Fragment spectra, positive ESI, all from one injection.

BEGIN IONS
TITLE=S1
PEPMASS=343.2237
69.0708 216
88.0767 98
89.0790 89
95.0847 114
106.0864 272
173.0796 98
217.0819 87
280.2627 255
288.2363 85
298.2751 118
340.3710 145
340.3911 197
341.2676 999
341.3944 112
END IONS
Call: Low-mass fragments fit 106.0864 C4H12NO2+, 88.0767 C4H10NO+, 69.0708 C5H9+. RT 9.7 min.

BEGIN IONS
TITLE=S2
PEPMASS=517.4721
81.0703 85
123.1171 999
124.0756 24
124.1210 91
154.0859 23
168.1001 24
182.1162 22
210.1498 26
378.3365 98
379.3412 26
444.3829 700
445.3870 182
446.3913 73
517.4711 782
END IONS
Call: Candidate ion formulas, none certain: C33H61N2O2+ (65% of fragment height). The first would be C33H60N2O2 as [M+H]+. Assuming C33H61N2O2+: fragment formulas: 444.3829 C29H50NO2+, 378.3365 C24H44NO2+, 123.1171 C9H15+, 81.0703 C6H9+. RT 9.7 min.

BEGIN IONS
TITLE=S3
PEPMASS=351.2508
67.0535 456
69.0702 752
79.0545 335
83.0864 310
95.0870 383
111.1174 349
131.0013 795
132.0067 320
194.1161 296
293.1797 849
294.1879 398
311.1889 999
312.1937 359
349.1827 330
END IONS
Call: Low-mass fragments fit 111.1174 C8H15+, 83.0864 C6H11+, 79.0545 C6H7+, 69.0702 C5H9+. RT 9.8 min.

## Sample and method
Organism: Penicillium camemberti
Instrument: impact
Study design: Cheese-rind fungi were grown alone as monocultures on cheese curd agar and profiled by MS2 metabolomics. The design compares the metabolite profiles of different fungal species and strains, with a methanol blank run alongside.
Treatment: monoculture (no partner)
Medium: cheese curd agar
Strain: SAM3
Dataset: Fungi IKproject pooledbiologicalreplicates MS2
Tags: fungi
MassIVE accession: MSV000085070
